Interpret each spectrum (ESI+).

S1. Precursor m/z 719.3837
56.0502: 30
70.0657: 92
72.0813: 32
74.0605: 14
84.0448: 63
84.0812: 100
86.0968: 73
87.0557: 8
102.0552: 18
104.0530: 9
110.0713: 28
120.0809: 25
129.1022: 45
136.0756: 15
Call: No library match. No formula scored well. Low-mass fragments fit 120.0809 C8H10N+, 110.0713 C5H8N3+, 102.0552 C4H8NO2+, 87.0557 C3H7N2O+, 86.0968 C5H12N+, 84.0812 C5H10N+, 84.0448 C4H6NO+, 74.0605 C3H8NO+, 72.0813 C4H10N+, 70.0657 C4H8N+, 56.0502 C3H6N+. Possible markers: 120.0809 (phenylalanine immonium), 110.0713 (histidine immonium), 84.0812 (lysine or pipecolate immonium). Eluted at 367 s.

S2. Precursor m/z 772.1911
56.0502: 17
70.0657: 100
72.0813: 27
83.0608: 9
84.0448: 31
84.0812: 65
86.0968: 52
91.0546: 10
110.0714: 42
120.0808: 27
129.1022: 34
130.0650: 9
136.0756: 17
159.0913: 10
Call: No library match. No formula scored well. Low-mass fragments fit 159.0913 C10H11N2+, 130.0650 C9H8N+, 120.0808 C8H10N+, 110.0714 C5H8N3+, 91.0546 C7H7+, 86.0968 C5H12N+, 84.0812 C5H10N+, 84.0448 C4H6NO+, 83.0608 C4H7N2+, 72.0813 C4H10N+, 70.0657 C4H8N+, 56.0502 C3H6N+. Possible markers: 120.0808 (phenylalanine immonium), 110.0714 (histidine immonium), 84.0812 (lysine or pipecolate immonium). Eluted at 354 s.

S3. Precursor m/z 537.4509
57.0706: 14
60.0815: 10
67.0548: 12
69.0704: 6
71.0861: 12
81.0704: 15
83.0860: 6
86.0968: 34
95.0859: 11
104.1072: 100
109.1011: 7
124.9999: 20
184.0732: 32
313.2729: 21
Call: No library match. No formula scored well. Low-mass fragments fit 109.1011 C8H13+, 104.1072 C5H14NO+, 95.0859 C7H11+, 86.0968 C5H12N+, 83.0860 C6H11+, 81.0704 C6H9+, 71.0861 C5H11+, 69.0704 C5H9+, 67.0548 C5H7+, 60.0815 C3H10N+, 57.0706 C4H9+. Possible markers: 104.1072 (choline). Eluted at 194 s.

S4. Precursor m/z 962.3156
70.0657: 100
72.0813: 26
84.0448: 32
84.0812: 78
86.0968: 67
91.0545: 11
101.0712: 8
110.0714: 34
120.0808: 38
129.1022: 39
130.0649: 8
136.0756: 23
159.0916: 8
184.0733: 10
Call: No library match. No formula scored well. Low-mass fragments fit 159.0916 C10H11N2+, 130.0649 C9H8N+, 120.0808 C8H10N+, 110.0714 C5H8N3+, 101.0712 C4H9N2O+, 91.0545 C7H7+, 86.0968 C5H12N+, 84.0812 C5H10N+, 84.0448 C4H6NO+, 72.0813 C4H10N+, 70.0657 C4H8N+. Possible markers: 120.0808 (phenylalanine immonium), 110.0714 (histidine immonium), 84.0812 (lysine or pipecolate immonium). Eluted at 347 s.

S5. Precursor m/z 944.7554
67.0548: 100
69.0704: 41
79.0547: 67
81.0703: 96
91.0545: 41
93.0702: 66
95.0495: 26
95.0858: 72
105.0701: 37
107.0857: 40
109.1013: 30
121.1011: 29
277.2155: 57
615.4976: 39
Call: Best ion formula, uncertain: C57H102NO9+. Eluted at 316 s.
Annotated peaks: 67.0548 C5H7+ | 69.0704 C5H9+ | 79.0547 C6H7+ | 81.0703 C6H9+ | 91.0545 C7H7+ | 93.0702 C7H9+ | 95.0495 C6H7O+ | 95.0858 C7H11+ | 105.0701 C8H9+ | 107.0857 C8H11+ | 109.1013 C8H13+ | 277.2155 C18H29O2+ | 615.4976 C39H67O5+

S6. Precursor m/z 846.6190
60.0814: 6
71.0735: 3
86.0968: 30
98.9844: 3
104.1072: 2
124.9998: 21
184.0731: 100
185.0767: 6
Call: Likely the lipid PS 40:1 (C46H88NO10P, [M+H]+). Confidence 0.79. Eluted at 229 s.
Annotated peaks: 60.0814 C3H10N+ | 86.0968 C5H12N+ | 124.9998 C2H6O4P+ | 184.0731 C5H15NO4P+

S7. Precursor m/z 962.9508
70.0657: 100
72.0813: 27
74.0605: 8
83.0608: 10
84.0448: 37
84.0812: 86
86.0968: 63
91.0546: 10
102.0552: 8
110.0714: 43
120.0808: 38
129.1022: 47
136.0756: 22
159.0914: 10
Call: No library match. No formula scored well. Low-mass fragments fit 159.0914 C10H11N2+, 120.0808 C8H10N+, 110.0714 C5H8N3+, 102.0552 C4H8NO2+, 91.0546 C7H7+, 86.0968 C5H12N+, 84.0812 C5H10N+, 84.0448 C4H6NO+, 83.0608 C4H7N2+, 74.0605 C3H8NO+, 72.0813 C4H10N+, 70.0657 C4H8N+. Possible markers: 120.0808 (phenylalanine immonium), 110.0714 (histidine immonium), 86.0968 (leucine or isoleucine immonium). Eluted at 355 s.

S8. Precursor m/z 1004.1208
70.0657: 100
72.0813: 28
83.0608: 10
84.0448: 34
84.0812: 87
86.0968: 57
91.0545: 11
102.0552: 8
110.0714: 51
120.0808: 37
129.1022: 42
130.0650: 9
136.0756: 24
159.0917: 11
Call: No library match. No formula scored well. Low-mass fragments fit 159.0917 C10H11N2+, 130.0650 C9H8N+, 120.0808 C8H10N+, 110.0714 C5H8N3+, 102.0552 C4H8NO2+, 91.0545 C7H7+, 86.0968 C5H12N+, 84.0812 C5H10N+, 84.0448 C4H6NO+, 83.0608 C4H7N2+, 72.0813 C4H10N+, 70.0657 C4H8N+. Possible markers: 120.0808 (phenylalanine immonium), 110.0714 (histidine immonium), 86.0968 (leucine or isoleucine immonium). Eluted at 358 s.

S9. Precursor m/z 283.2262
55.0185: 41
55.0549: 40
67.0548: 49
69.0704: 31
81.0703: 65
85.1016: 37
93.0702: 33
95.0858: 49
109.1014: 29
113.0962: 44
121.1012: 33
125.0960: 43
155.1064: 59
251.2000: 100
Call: A weak lead: FA 16:2;O methyl ester, C17H30O3, [M+H]+. Confidence 0.50. Eluted at 188 s.
Annotated peaks: 55.0185 C3H3O+ | 55.0549 C4H7+ | 67.0548 C5H7+ | 69.0704 C5H9+ | 81.0703 C6H9+ | 85.1016 C6H13+ | 93.0702 C7H9+ | 95.0858 C7H11+ | 109.1014 C8H13+ | 113.0962 C7H13O+ | 125.0960 C8H13O+ | 155.1064 C9H15O2+ | 251.2000 C16H27O2+ loss of CH4O

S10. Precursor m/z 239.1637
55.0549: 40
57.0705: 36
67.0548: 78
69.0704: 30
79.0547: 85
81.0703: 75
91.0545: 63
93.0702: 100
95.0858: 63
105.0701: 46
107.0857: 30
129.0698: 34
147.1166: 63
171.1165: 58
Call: C14H23O3+; most likely C14H22O3 as [M+H]+. No structure assigned. Confidence 0.75. Eluted at 192 s.
Annotated peaks: 55.0549 C4H7+ | 57.0705 C4H9+ | 67.0548 C5H7+ | 69.0704 C5H9+ | 79.0547 C6H7+ | 81.0703 C6H9+ | 91.0545 C7H7+ | 93.0702 C7H9+ | 95.0858 C7H11+ | 105.0701 C8H9+ | 107.0857 C8H11+ | 129.0698 C10H9+ | 147.1166 C11H15+ loss of C3H8O3 | 171.1165 C13H15+ loss of CH8O3

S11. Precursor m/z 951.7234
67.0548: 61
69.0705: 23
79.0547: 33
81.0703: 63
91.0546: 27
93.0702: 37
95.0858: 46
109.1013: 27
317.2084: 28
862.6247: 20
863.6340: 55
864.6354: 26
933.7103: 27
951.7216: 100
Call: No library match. No formula scored well. Low-mass fragments fit 109.1013 C8H13+, 95.0858 C7H11+, 93.0702 C7H9+, 91.0546 C7H7+, 81.0703 C6H9+, 79.0547 C6H7+, 69.0705 C5H9+, 67.0548 C5H7+. Possible markers: 91.0546 (benzyl or tropylium). Eluted at 319 s.

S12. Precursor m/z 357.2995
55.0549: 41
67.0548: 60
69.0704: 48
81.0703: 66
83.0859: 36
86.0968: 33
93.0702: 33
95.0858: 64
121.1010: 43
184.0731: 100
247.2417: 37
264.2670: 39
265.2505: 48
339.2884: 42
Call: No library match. No formula scored well. Low-mass fragments fit 95.0858 C7H11+, 93.0702 C7H9+, 86.0968 C5H12N+, 83.0859 C6H11+, 81.0703 C6H9+, 69.0704 C5H9+, 67.0548 C5H7+, 55.0549 C4H7+. Eluted at 269 s.

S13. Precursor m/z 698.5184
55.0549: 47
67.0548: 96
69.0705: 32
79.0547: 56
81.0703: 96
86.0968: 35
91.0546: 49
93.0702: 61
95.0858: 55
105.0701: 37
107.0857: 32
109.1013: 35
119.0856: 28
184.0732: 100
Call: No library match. No formula scored well. Low-mass fragments fit 119.0856 C9H11+, 109.1013 C8H13+, 107.0857 C8H11+, 105.0701 C8H9+, 95.0858 C7H11+, 93.0702 C7H9+, 91.0546 C7H7+, 86.0968 C5H12N+, 81.0703 C6H9+, 79.0547 C6H7+, 69.0705 C5H9+, 67.0548 C5H7+, 55.0549 C4H7+. Possible markers: 91.0546 (benzyl or tropylium). Eluted at 205 s.

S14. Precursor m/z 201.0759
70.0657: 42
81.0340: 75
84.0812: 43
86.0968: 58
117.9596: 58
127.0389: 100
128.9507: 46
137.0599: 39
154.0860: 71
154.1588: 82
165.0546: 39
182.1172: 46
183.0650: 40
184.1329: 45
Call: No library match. No formula scored well. Neutral losses: H2O to 183.0650, 2 H2O to 165.0546, CH2O2 + H2O to 137.0599. Low-mass fragments fit 81.0340 C5H5O+, 70.0657 C4H8N+. Possible markers: 70.0657 (proline immonium). Eluted at 349 s.

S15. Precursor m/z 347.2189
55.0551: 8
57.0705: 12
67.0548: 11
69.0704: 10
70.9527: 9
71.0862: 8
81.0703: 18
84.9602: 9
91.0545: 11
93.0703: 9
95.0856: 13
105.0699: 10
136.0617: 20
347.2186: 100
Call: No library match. No formula scored well. Low-mass fragments fit 105.0699 C8H9+, 95.0856 C7H11+, 93.0703 C7H9+, 91.0545 C7H7+, 81.0703 C6H9+, 71.0862 C5H11+, 69.0704 C5H9+, 67.0548 C5H7+, 57.0705 C4H9+, 55.0551 C4H7+. Possible markers: 91.0545 (benzyl or tropylium). Eluted at 355 s.

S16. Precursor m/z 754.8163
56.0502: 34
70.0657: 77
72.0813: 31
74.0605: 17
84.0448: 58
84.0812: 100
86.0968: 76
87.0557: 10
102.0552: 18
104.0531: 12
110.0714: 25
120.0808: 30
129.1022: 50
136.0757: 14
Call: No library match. Formula candidates: C53H104N+ 0.68. Low-mass fragments fit 120.0808 C8H10N+, 86.0968 C5H12N+, 84.0812 C5H10N+, 72.0813 C4H10N+, 70.0657 C4H8N+, 56.0502 C3H6N+. Possible markers: 120.0808 (phenylalanine immonium), 86.0968 (leucine or isoleucine immonium), 84.0812 (lysine or pipecolate immonium). Eluted at 366 s.

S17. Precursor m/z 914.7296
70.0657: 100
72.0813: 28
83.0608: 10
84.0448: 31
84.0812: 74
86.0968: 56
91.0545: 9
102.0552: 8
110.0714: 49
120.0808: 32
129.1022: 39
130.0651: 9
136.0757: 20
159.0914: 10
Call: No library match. No formula scored well. Low-mass fragments fit 159.0914 C10H11N2+, 130.0651 C9H8N+, 120.0808 C8H10N+, 110.0714 C5H8N3+, 102.0552 C4H8NO2+, 91.0545 C7H7+, 86.0968 C5H12N+, 84.0812 C5H10N+, 84.0448 C4H6NO+, 83.0608 C4H7N2+, 72.0813 C4H10N+, 70.0657 C4H8N+. Possible markers: 120.0808 (phenylalanine immonium), 110.0714 (histidine immonium), 86.0968 (leucine or isoleucine immonium). Eluted at 357 s.

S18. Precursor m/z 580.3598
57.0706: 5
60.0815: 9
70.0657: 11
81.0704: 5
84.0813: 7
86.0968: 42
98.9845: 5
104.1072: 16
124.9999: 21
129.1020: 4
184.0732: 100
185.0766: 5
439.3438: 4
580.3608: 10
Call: C28H55NO9P+; most likely C28H54NO9P as [M+H]+. No structure assigned. Class: Glycerophospholipids. Confidence 0.79. Eluted at 346 s.
Annotated peaks: 57.0706 C4H9+ | 60.0815 C3H10N+ | 70.0657 C4H8N+ | 81.0704 C6H9+ | 84.0813 C5H10N+ | 86.0968 C5H12N+ | 98.9845 H4O4P+ | 104.1072 C5H14NO+ | 124.9999 C2H6O4P+ | 184.0732 C5H15NO4P+ | 439.3438 C26H47O5+ | 580.3608 C28H55NO9P+ (precursor)

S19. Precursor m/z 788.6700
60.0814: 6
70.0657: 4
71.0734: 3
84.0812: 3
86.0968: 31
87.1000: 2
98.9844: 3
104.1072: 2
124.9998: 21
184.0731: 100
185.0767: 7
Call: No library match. No formula scored well. Low-mass fragments fit 86.0968 C5H12N+, 60.0814 C3H10N+. Eluted at 348 s.

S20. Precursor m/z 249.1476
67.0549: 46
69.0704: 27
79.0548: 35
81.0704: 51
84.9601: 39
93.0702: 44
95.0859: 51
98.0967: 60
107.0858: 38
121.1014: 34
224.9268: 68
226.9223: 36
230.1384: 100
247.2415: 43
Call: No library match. No formula scored well. Low-mass fragments fit 107.0858 C8H11+, 98.0967 C6H12N+, 95.0859 C7H11+, 93.0702 C7H9+, 81.0704 C6H9+, 79.0548 C6H7+, 69.0704 C5H9+, 67.0549 C5H7+. Eluted at 399 s.

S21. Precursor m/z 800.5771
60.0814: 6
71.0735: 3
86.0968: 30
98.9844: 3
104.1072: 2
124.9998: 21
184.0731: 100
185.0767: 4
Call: Best ion formula, uncertain: C44H83NO9P+. Class: Glycerophospholipids. Confidence 0.88. Eluted at 236 s.
Annotated peaks: 60.0814 C3H10N+ | 86.0968 C5H12N+ | 124.9998 C2H6O4P+ | 184.0731 C5H15NO4P+

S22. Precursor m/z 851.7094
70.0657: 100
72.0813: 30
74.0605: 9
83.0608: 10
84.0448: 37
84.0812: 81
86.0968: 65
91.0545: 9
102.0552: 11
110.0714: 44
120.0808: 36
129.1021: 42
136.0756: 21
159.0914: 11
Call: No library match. No formula scored well. Low-mass fragments fit 159.0914 C10H11N2+, 120.0808 C8H10N+, 110.0714 C5H8N3+, 102.0552 C4H8NO2+, 91.0545 C7H7+, 86.0968 C5H12N+, 84.0812 C5H10N+, 84.0448 C4H6NO+, 83.0608 C4H7N2+, 74.0605 C3H8NO+, 72.0813 C4H10N+, 70.0657 C4H8N+. Possible markers: 120.0808 (phenylalanine immonium), 110.0714 (histidine immonium), 86.0968 (leucine or isoleucine immonium). Eluted at 355 s.

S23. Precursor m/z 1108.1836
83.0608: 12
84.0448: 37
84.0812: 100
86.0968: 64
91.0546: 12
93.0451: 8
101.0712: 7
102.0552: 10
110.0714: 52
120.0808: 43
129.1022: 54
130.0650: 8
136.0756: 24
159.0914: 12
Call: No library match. No formula scored well. Low-mass fragments fit 159.0914 C10H11N2+, 130.0650 C9H8N+, 120.0808 C8H10N+, 110.0714 C5H8N3+, 102.0552 C4H8NO2+, 101.0712 C4H9N2O+, 93.0451 C5H5N2+, 91.0546 C7H7+, 86.0968 C5H12N+, 84.0812 C5H10N+, 84.0448 C4H6NO+, 83.0608 C4H7N2+. Possible markers: 120.0808 (phenylalanine immonium), 110.0714 (histidine immonium), 86.0968 (leucine or isoleucine immonium). Eluted at 357 s.

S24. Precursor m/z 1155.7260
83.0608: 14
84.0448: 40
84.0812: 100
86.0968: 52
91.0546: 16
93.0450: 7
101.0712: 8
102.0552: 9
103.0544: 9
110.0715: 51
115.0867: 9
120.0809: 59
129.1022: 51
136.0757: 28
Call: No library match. No formula scored well. Low-mass fragments fit 120.0809 C8H10N+, 115.0867 C5H11N2O+, 110.0715 C5H8N3+, 103.0544 C8H7+, 102.0552 C4H8NO2+, 101.0712 C4H9N2O+, 93.0450 C5H5N2+, 91.0546 C7H7+, 86.0968 C5H12N+, 84.0812 C5H10N+, 84.0448 C4H6NO+, 83.0608 C4H7N2+. Possible markers: 120.0809 (phenylalanine immonium), 110.0715 (histidine immonium), 91.0546 (benzyl or tropylium). Eluted at 360 s.

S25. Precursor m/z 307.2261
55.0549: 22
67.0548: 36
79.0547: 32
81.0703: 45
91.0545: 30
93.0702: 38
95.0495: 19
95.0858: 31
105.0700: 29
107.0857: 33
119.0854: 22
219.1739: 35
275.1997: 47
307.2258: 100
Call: Composition C19H31O3+; not identified further. Confidence 1.00. Eluted at 187 s.
Structure candidates for C19H30O3 [M+H]+, most likely first: CCC=CCC1C(=O)C=CC1CCCCCCCC(=O)OC (0.10) | something else (0.90)
Annotated peaks: 55.0549 C4H7+ | 67.0548 C5H7+ | 79.0547 C6H7+ | 81.0703 C6H9+ | 91.0545 C7H7+ | 93.0702 C7H9+ | 95.0495 C6H7O+ | 95.0858 C7H11+ | 105.0700 C8H9+ | 107.0857 C8H11+ | 119.0854 C9H11+ | 219.1739 C15H23O+ loss of C4H8O2 | 307.2258 C19H31O3+ (precursor)

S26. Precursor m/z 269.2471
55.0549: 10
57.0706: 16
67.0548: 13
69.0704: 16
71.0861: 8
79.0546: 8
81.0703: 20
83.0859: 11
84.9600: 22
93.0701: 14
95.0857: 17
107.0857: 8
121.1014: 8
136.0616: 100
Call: Composition C17H33O2+; not identified further. Some main peaks are unassigned, so the spectrum may be mixed. Eluted at 358 s.

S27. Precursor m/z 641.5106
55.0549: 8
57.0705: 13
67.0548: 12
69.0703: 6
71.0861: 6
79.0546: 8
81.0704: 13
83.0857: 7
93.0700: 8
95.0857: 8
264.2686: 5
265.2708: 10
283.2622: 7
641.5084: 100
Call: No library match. Formula candidates: C36H69N2O7+ 0.11. Low-mass fragments fit 95.0857 C7H11+, 93.0700 C7H9+, 83.0857 C6H11+, 81.0704 C6H9+, 79.0546 C6H7+, 71.0861 C5H11+, 69.0703 C5H9+, 67.0548 C5H7+, 57.0705 C4H9+, 55.0549 C4H7+. Eluted at 282 s.

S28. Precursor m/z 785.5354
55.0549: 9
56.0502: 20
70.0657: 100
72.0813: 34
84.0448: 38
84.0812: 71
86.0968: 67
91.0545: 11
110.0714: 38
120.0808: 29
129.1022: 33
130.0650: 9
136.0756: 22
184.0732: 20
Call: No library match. No formula scored well. Low-mass fragments fit 130.0650 C9H8N+, 120.0808 C8H10N+, 110.0714 C5H8N3+, 91.0545 C7H7+, 86.0968 C5H12N+, 84.0812 C5H10N+, 84.0448 C4H6NO+, 72.0813 C4H10N+, 70.0657 C4H8N+, 56.0502 C3H6N+, 55.0549 C4H7+. Possible markers: 120.0808 (phenylalanine immonium), 110.0714 (histidine immonium), 84.0812 (lysine or pipecolate immonium). Eluted at 361 s.

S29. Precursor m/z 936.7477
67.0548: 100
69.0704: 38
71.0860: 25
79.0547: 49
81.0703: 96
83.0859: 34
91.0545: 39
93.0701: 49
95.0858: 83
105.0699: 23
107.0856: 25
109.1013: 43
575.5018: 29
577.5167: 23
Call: Best ion formula, uncertain: C55H102NO10+. Confidence 0.56. Eluted at 327 s.
Annotated peaks: 67.0548 C5H7+ | 69.0704 C5H9+ | 71.0860 C5H11+ | 79.0547 C6H7+ | 81.0703 C6H9+ | 83.0859 C6H11+ | 91.0545 C7H7+ | 93.0701 C7H9+ | 95.0858 C7H11+ | 105.0699 C8H9+ | 107.0856 C8H11+ | 109.1013 C8H13+ | 575.5018 C37H67O4+

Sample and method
Species: Mus musculus
Acquired on: Q Exactive Plus
Preparation in this study: Tissue homogenised in water, extracted with 50% methanol then 3:1 dichloromethane:methanol, pooled; Kinetex C8 UHPLC, Q Exactive Plus, positive mode data-dependent MS/MS.
Health: acute Chagas disease
Strain: C3H/HeJ
Time: 17 days after infection
Method: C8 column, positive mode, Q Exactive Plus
Material: oesophagus
Treatment: infected, benznidazole
Project: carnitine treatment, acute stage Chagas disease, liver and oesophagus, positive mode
